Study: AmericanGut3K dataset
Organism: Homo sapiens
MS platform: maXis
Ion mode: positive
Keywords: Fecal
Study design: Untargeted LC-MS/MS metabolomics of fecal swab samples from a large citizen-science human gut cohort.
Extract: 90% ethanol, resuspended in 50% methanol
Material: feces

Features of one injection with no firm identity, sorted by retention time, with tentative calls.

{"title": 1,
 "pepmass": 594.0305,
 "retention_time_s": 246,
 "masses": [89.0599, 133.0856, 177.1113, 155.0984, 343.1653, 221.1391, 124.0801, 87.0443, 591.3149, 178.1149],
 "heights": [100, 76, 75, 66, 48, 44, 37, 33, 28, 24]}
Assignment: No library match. No confident formula. Small ions: 89.0599 C4H9O2+, 87.0443 C4H7O2+. Often a marker: 89.0599 (polyethylene glycol unit); isomers are possible.

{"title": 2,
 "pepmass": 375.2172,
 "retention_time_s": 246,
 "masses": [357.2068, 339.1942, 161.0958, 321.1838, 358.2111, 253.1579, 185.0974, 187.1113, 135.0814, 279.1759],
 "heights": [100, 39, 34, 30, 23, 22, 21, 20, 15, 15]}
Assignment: Likely methylprednisolone, CC1CC2C(C(O)CC3(C)C2CCC3(O)C(=O)CO)C2(C)C=CC(=O)C=C12 or a close isomer (C22H30O5, [M+H]+). Class: Steroids and steroid derivatives. Estimated probability 0.77.
Annotated peaks: 135.0814 C9H11O+ | 161.0958 C11H13O+ | 187.1113 C13H15O+ (loss of C9H16O4) | 253.1579 C18H21O+ (loss of C4H10O4) | 279.1759 C20H23O+ (loss of C2H8O4) | 321.1838 C22H25O2+ (loss of 3 H2O) | 339.1942 C22H27O3+ (loss of 2 H2O) | 357.2068 C22H29O4+ (loss of H2O)
Possible structures for C22H30O5 [M+H]+ (probability): methylprednisolone, CC1CC2C(C(O)CC3(C)C2CCC3(O)C(=O)CO)C2(C)C=CC(=O)C=C12 (0.46) | C=C1CC2(C)C(=CC1=O)CCC1C2C(O)CC2(C)C1CCC2(O)C(=O)CO (0.13) | CC1=CC(=O)C=C2CCC3C(C(O)CC4(C)C3CCC4(O)C(=O)CO)C12C (0.12) | other (0.29)

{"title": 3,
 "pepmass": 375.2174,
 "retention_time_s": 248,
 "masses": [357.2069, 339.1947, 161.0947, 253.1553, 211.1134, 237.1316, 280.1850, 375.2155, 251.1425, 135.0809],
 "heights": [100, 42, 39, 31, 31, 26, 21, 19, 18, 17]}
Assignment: [M+H]+ of C22H30O5; best candidate, uncertain: methylprednisolone, CC1CC2C(C(O)CC3(C)C2CCC3(O)C(=O)CO)C2(C)C=CC(=O)C=C12.

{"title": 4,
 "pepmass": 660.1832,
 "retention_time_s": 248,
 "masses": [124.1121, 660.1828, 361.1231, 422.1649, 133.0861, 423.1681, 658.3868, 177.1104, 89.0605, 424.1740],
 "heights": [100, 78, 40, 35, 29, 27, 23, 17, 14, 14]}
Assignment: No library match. No confident formula. Small ions: 133.0861 C6H13O3+, 124.1121 C8H14N+, 89.0605 C4H9O2+. Often a marker: 133.0861 (polyethylene glycol unit); isomers are possible.

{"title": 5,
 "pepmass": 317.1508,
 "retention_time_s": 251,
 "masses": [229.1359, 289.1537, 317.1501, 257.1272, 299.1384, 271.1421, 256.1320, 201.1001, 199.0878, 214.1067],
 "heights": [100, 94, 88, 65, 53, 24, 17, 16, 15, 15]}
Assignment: Ion C17H21N2O4+, likely [M+H]+ of C17H20N2O4; structure open. A better scan would help confirm this. Estimated probability 0.84.
Annotated peaks: 199.0878 C12H11N2O+ (loss of C5H10O3) | 214.1067 C10H16NO4+ (loss of C7H5N) | 289.1537 C16H21N2O3+ (loss of CO) | 299.1384 C17H19N2O3+ (loss of H2O) | 317.1501 C17H21N2O4+ precursor

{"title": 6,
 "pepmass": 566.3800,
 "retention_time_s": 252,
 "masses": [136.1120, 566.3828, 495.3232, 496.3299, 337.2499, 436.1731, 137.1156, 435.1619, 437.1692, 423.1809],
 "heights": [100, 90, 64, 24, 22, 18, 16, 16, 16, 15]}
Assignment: Best ion formula, uncertain: C30H52N3O7+. Estimated probability 0.59.
Annotated peaks: 136.1120 C9H14N+ | 337.2499 C19H33N2O3+ | 495.3232 C30H43N2O4+ (loss of H9NO3) | 566.3828 C30H52N3O7+ precursor

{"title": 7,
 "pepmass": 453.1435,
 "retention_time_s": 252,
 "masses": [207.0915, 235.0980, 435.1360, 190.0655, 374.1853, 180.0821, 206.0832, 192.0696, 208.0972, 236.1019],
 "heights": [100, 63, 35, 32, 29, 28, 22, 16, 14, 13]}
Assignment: Ion C22H22ClN6O3+, likely [M+H]+ of C22H21ClN6O3; structure open. Estimated probability 0.89.
Annotated peaks: 190.0655 C14H8N+ | 192.0696 C12H13Cl+• | 206.0832 C14H10N2+• | 207.0915 C14H11N2+ | 235.0980 C14H11N4+ | 374.1853 C21H22N6O+•
Possible structures for C22H21ClN6O3 [M+H]+ (probability): CC(O)CCc1nc(Cl)c(C(=O)O)n1Cc1ccc(-c2ccccc2-c2nn[nH]n2)cc1 (in silico) (0.09) | CCCC(O)c1nc(Cl)c(C(=O)O)n1Cc1ccc(-c2ccccc2-c2nn[nH]n2)cc1 (in silico) (0.03) | other (0.88)

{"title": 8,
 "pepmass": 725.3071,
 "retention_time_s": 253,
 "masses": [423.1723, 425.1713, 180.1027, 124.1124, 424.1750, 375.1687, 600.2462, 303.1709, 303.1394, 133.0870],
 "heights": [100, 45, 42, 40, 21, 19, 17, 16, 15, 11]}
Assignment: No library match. Ranked ion formulas (unconfirmed): C41H45N2O10+ (score 0.09, explains 89%). Small ions: 124.1124 C8H14N+.
